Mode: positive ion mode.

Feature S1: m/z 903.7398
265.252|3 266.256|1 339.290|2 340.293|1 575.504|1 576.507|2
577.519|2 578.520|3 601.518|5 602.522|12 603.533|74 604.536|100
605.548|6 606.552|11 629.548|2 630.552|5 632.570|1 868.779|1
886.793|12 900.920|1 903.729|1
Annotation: The ion is C57H100NaO6+. Another ion of the same compound would help confirm this. RT 670 s.

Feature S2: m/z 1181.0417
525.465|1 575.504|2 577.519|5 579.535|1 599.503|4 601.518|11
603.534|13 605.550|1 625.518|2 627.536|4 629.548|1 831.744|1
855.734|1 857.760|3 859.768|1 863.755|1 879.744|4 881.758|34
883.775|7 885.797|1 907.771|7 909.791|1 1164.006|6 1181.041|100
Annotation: Best ion formula, uncertain: C75H138NO8+. Class: Glycerolipids. Estimated probability 0.65. RT 670 s.
Peak formulas, by exact mass: 1181.041 C75H138NO8+ precursor; 907.771 C59H103O6+; 883.775 C57H103O6+; 881.758 C57H101O6+; 879.744 C57H99O6+; 857.760 C55H101O6+

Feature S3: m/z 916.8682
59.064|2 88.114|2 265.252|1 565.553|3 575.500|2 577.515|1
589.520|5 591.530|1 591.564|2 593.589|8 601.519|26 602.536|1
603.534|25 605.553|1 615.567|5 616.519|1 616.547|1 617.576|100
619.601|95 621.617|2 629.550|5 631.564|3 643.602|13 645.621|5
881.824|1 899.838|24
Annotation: Best ion formula, uncertain: C59H114NO5+. Estimated probability 0.89. RT 672 s.
Peak formulas, by exact mass: 645.621 C43H81O3+; 643.602 C43H79O3+; 619.601 C41H79O3+; 617.576 C40H75NO3+•; 603.534 C39H71O4+; 593.589 C39H77O3+; 589.520 C38H69O4+

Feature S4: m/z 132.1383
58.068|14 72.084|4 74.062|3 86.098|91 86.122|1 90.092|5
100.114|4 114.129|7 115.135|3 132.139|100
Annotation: The ion is C7H18NO+. This scan alone may not settle the call. Much of the strong signal is not assigned to this ion. RT 673 s.

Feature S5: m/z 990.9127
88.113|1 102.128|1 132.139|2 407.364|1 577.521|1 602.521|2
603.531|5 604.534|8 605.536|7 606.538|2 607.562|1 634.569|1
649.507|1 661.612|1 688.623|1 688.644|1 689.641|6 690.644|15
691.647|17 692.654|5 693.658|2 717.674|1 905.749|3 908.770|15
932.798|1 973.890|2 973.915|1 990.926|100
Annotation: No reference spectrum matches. Formula: undetermined. Neutral losses: NH3 to 973.890. Fragments with one fitting formula: 132.139 C7H18NO+, 102.128 C6H16N+. RT 676 s.

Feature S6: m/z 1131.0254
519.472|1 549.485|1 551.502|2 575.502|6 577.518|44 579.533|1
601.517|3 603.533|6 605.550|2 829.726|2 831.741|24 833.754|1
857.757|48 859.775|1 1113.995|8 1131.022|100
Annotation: Likely formula C71H132O8 ([M+NH4]+, ion C71H136NO8+). Class: Glycerolipids. Estimated probability 0.85. RT 677 s.
Peak formulas, by exact mass: 1131.022 C71H136NO8+ precursor; 1113.995 C71H133O8+ loss of NH3; 857.757 C55H101O6+; 831.741 C53H99O6+; 829.726 C53H97O6+

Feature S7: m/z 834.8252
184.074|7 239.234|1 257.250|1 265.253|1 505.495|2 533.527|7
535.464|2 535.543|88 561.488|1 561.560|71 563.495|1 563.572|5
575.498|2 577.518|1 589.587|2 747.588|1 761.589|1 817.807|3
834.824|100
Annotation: Best ion formula, uncertain: C54H108NO4+. Class: Fatty Acyls. Estimated probability 0.63. RT 679 s.
Peak formulas, by exact mass: 834.824 C54H108NO4+ precursor; 561.560 C38H73O2+; 535.543 C36H71O2+; 533.527 C36H69O2+

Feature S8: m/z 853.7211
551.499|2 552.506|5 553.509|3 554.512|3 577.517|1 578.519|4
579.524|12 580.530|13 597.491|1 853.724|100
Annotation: Best ion formula, uncertain: C53H98NaO6+. Another ion of the same compound would help confirm this. RT 679 s.

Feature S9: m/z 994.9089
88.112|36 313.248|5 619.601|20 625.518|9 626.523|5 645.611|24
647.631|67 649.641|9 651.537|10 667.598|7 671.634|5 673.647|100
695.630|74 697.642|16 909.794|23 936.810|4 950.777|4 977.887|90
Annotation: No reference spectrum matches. Formula: undetermined. Neutral losses: NH3 to 977.887. Fragments with one fitting formula: 88.112 C5H14N+. RT 682 s.

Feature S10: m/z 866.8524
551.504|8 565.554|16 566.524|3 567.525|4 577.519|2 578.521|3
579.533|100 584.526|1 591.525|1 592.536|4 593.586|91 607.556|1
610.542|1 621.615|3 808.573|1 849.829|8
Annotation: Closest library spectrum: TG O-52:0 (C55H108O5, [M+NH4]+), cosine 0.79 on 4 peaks; too weak to name it. Formula: undetermined. RT 684 s.

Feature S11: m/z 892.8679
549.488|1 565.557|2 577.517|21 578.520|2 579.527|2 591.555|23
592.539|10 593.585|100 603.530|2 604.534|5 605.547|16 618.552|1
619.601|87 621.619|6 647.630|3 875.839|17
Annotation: Best ion formula, uncertain: C57H114NO5+. RT 685 s.
Peak formulas, by exact mass: 875.839 C57H111O5+ loss of NH3; 621.619 C41H81O3+; 619.601 C41H79O3+; 593.585 C39H77O3+

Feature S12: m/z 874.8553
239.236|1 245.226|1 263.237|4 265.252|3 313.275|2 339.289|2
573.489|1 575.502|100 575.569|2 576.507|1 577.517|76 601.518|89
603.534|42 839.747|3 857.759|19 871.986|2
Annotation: Best ion formula, uncertain: C57H112NO4+. Another ion of the same compound would help confirm this. Much of the strong signal is not assigned to this ion. RT 686 s.

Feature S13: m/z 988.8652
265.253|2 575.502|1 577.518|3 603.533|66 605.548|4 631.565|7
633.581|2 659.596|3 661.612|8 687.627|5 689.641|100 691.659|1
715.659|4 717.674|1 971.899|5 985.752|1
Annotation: Best ion formula, uncertain: C65H114NO5+. RT 688 s.
Peak formulas, by exact mass: 715.659 C47H87O4+; 689.641 C45H85O4+; 687.627 C45H83O4+; 661.612 C43H81O4+; 631.565 C41H75O4+; 605.548 C39H73O4+; 603.533 C39H71O4+

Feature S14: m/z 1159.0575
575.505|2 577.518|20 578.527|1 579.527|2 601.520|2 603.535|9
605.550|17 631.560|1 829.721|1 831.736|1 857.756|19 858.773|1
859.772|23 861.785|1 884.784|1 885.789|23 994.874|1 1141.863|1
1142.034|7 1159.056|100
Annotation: Likely formula C73H136O8 ([M+NH4]+, ion C73H140NO8+). Class: Glycerolipids. Estimated probability 0.97. RT 690 s.
Peak formulas, by exact mass: 1159.056 C73H140NO8+ precursor; 1142.034 C73H137O8+ loss of NH3; 885.789 C57H105O6+; 859.772 C55H103O6+; 857.756 C55H101O6+
Ranked candidates for C73H136O8 [M+NH4]+: CCCCCCCCC=CCCCCCCCC(=O)OCC(COC(=O)CCCCCCCCCCCCCCC)OC(=O)CCCCCCCC(CCCCCCCCC)OC(=O)CCCCCCCC=CCCCCCCCC, p=0.09; CCCCCC=CCC=CCCCCCCCC(=O)OCC(COC(=O)CCCCCCCCCCCCCCCCC)OC(=O)CCCCCCCC(CCCCCCCCC)OC(=O)CCCCCCCCCCCCCCC, p=0.05; CCCCCC=CCC=CCCCCCCCC(=O)OC(COC(=O)CCCCCCCCCCCCCCCCC)COC(=O)CCCCCCCC(CCCCCCCCC)OC(=O)CCCCCCCCCCCCCCC (in silico), p=0.03; other, p=0.83

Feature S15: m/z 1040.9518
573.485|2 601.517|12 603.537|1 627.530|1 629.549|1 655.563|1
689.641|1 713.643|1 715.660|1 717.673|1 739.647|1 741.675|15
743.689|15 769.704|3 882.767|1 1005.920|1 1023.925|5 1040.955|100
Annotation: Best ion formula, uncertain: C67H126NO6+. Class: Glycerolipids. Estimated probability 0.90. RT 693 s.
Peak formulas, by exact mass: 1040.955 C67H126NO6+ precursor; 1005.920 C67H121O5+ loss of H2O + NH3; 769.704 C51H93O4+; 743.689 C49H91O4+; 741.675 C49H89O4+; 717.673 C47H89O4+; 715.660 C47H87O4+; 689.641 C45H85O4+; 655.563 C43H75O4+; 629.549 C41H73O4+; 603.537 C39H71O4+; 601.517 C39H69O4+; 573.485 C37H65O4+

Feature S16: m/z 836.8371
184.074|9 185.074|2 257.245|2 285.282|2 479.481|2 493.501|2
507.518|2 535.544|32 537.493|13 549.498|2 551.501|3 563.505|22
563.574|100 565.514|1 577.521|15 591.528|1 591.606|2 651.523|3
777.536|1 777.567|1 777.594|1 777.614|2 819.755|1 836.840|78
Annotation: Best ion formula, uncertain: C54H110NO4+. Estimated probability 0.60. RT 694 s.
Peak formulas, by exact mass: 836.840 C54H110NO4+ precursor; 563.574 C38H75O2+; 535.544 C36H71O2+

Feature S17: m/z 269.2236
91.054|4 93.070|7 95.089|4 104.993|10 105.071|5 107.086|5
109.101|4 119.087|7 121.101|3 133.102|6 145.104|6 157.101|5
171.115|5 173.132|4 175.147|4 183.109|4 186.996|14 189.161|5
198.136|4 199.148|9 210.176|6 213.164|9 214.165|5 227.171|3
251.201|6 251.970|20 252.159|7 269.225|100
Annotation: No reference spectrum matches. Formula: undetermined. Fragments with one fitting formula: 133.102 C10H13+, 121.101 C9H13+, 119.087 C9H11+, 109.101 C8H13+, 107.086 C8H11+, 105.071 C8H9+, 93.070 C7H9+, 91.054 C7H7+. RT 715 s.

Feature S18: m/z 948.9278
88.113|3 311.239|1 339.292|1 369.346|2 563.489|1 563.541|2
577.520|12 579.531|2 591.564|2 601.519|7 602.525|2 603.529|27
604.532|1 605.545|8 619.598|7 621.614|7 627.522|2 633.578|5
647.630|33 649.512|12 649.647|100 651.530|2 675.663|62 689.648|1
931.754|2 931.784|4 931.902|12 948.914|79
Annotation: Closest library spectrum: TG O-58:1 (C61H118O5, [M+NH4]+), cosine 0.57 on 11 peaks; too weak to name it. Formula: undetermined. Neutral losses: NH3 to 931.902. RT 717 s.

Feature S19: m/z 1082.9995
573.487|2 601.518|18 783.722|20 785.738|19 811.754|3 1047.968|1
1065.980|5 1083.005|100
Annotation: Best ion formula, uncertain: C70H132NO6+. Estimated probability 0.58. RT 721 s.
Peak formulas, by exact mass: 1083.005 C70H132NO6+ precursor; 1065.980 C70H129O6+ loss of NH3; 811.754 C54H99O4+; 785.738 C52H97O4+; 783.722 C52H95O4+; 601.518 C39H69O4+

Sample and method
Run type: pooled QC
Method: positive mode
Dataset: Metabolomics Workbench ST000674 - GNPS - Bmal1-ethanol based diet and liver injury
Keywords: Metabolomics Workbench, ST000674, MS analysis
MassIVE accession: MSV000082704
